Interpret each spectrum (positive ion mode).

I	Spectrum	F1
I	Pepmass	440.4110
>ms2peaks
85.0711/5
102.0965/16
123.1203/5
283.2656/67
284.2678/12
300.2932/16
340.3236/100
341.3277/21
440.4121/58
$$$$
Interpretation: Likely formula C27H53NO3 ([M+H]+, ion C27H54NO3+). Confidence 0.89. Retention 358 s.
Ranked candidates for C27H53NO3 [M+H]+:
  20% CCCCCCCCCCCCCCCC(=O)OCCN1C(C)(C)CC(O)CC1(C)C (in silico)
  80% none of these
Fragment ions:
  440.4121 precursor
  340.3236 C21H42NO2+
  283.2656 C18H35O2+

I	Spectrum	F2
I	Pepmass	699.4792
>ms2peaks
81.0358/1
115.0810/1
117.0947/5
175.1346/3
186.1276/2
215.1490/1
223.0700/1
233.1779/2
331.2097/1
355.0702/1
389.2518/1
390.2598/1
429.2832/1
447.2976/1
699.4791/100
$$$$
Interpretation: Likely siloxane background ion. This scan alone may not settle the call. Confidence 0.80. Retention 448 s.

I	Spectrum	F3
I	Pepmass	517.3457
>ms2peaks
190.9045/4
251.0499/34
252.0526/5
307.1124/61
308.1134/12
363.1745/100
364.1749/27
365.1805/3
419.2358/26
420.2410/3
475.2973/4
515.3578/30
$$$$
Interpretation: Likely formula C31H49O4P ([M+H]+, ion C31H50O4P+). Retention 499 s.

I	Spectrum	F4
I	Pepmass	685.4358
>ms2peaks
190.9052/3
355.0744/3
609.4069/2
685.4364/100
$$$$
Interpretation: Tentative composition C42H63NaO4P+. Another ion of the same compound would help confirm this. Retention 502 s.

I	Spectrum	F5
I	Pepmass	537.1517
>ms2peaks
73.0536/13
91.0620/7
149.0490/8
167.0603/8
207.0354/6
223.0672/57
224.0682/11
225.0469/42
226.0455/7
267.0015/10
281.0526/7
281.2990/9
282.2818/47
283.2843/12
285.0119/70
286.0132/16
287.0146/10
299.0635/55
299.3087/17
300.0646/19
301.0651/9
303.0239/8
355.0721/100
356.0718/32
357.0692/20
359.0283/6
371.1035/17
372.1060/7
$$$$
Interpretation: Likely siloxane background ion. Confidence 0.95. Retention 432 s.

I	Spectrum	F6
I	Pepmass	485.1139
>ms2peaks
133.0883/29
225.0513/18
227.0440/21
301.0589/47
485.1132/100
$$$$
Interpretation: Tentative composition C23H21F3N2NaO3S+. Another ion of the same compound would help confirm this. Confidence 0.87. Retention 402 s.

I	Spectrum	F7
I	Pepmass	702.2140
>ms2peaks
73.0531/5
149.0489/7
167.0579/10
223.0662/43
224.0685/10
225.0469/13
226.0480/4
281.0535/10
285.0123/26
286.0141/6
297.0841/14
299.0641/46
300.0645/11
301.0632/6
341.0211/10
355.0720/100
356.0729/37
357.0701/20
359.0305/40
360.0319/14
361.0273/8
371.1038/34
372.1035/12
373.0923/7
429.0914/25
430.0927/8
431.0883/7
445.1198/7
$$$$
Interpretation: Likely siloxane background ion. Confidence 0.95. Retention 483 s.

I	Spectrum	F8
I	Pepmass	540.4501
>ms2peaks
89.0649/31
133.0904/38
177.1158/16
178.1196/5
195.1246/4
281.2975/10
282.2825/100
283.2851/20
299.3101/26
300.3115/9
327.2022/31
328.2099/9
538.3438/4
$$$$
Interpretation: Tentative composition C28H62NO8+. Some main peaks are unassigned, so the spectrum may be mixed. Retention 413 s.

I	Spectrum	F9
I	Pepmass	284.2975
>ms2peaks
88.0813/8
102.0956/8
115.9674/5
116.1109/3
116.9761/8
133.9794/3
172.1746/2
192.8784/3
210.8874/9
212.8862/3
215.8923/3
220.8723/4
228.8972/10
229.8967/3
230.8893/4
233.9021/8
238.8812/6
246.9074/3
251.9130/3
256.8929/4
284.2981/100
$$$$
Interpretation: Likely inorganic or metal-containing ion. Confidence 0.80. Retention 450 s.

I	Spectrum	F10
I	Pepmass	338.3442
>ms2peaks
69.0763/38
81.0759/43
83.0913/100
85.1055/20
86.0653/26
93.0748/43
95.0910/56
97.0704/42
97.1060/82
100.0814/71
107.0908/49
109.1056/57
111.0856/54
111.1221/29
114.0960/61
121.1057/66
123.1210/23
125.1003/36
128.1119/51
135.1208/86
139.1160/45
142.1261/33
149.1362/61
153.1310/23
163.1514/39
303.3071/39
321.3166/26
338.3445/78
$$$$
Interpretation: Tentative composition C22H44NO+. Some main peaks are unassigned, so the spectrum may be mixed. Retention 486 s.

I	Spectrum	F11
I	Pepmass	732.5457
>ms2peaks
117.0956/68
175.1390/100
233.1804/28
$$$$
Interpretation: The ion is C36H78NO13+. This scan alone may not settle the call. Some main peaks are unassigned, so the spectrum may be mixed. Retention 321 s.

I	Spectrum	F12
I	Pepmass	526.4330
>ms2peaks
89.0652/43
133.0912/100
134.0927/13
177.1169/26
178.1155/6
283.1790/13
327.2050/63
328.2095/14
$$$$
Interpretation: Tentative composition C27H60NO8+. The call may need more than this one scan. Some main peaks are unassigned, so the spectrum may be mixed. Retention 396 s.

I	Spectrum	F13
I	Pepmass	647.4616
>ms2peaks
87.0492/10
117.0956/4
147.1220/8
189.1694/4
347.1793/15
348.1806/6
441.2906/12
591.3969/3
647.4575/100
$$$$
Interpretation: The ion is C42H64O3P+. This scan alone may not settle the call. Retention 462 s.

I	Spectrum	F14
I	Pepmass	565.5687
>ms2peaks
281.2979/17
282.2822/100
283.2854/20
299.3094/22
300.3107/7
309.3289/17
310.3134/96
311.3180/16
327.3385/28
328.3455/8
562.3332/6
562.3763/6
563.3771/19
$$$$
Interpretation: The ion is C36H73N2O2+. This scan alone may not settle the call. Retention 504 s.

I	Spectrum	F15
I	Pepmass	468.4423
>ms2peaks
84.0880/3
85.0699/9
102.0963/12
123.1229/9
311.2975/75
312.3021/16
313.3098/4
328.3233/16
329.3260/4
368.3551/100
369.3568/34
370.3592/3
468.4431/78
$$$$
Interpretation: The ion is C29H58NO3+. This scan alone may not settle the call. Retention 382 s.

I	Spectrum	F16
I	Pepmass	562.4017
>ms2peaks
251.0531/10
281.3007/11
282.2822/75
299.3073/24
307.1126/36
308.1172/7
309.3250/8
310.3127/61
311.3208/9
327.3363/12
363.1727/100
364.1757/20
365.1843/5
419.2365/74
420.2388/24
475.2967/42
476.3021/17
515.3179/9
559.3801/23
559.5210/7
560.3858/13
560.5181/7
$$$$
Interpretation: Tentative composition C33H57NO4P+. Confidence 0.70. Retention 499 s.
Fragment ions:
  475.2967 C28H44O4P+ (loss of C5H13N)
  419.2365 C24H36O4P+
  363.1727 C20H28O4P+
  310.3127 C20H40NO+

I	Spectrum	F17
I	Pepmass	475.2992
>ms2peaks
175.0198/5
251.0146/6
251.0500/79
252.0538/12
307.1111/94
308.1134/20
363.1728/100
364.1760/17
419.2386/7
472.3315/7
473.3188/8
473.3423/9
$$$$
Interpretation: Likely formula C28H43O4P ([M+H]+, ion C28H44O4P+). Confidence 0.90. Retention 465 s.
Ranked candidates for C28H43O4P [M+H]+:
  30% bis(2,4-ditert-butylphenyl) hydrogen phosphate, CC(C)(C)c1ccc(OP(=O)(O)Oc2ccc(C(C)(C)C)cc2C(C)(C)C)c(C(C)(C)C)c1
  7% bis(2,6-ditert-butylphenyl) hydrogen phosphate, CC(C)(C)c1cccc(C(C)(C)C)c1OP(=O)(O)Oc1c(C(C)(C)C)cccc1C(C)(C)C
  4% CC(C)(C)CC(C)(C)c1ccc(OP(=O)(O)Oc2ccc(C(C)(C)CC(C)(C)C)cc2)cc1
  3% bis(3,5-ditert-butylphenyl) hydrogen phosphate, CC(C)(C)c1cc(OP(=O)(O)Oc2cc(C(C)(C)C)cc(C(C)(C)C)c2)cc(C(C)(C)C)c1
  56% none of these
Fragment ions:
  363.1728 C20H28O4P+
  307.1111 C16H20O4P+

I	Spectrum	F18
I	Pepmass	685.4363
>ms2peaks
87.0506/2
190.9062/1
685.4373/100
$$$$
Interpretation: The ion is C42H63NaO4P+. Another ion of the same compound would help confirm this. Retention 504 s.

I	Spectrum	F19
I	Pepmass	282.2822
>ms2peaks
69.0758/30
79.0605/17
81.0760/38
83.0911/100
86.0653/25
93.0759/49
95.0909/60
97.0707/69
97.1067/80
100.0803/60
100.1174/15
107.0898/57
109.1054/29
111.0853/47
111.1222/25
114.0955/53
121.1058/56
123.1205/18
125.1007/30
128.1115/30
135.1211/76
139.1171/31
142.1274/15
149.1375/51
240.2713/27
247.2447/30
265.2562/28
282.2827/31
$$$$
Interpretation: The ion is C18H36NO+. Some main peaks are unassigned, so the spectrum may be mixed. Retention 420 s.

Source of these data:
Organism: Staphylococcus aureus
Mass spectrometer: maXis
Preparation in this study: Untargeted reversed-phase C18 HRLC-MS/MS on a maXis instrument.
Sample metadata: medium: CA-MHB; method: RP-C18 untargeted HRLC-MS/MS, maXis
Project: UCSD U01 iARM Set01 COM01 CA-MHB Metabolomics Untargeted RP-C18
Keywords: UCSD U01
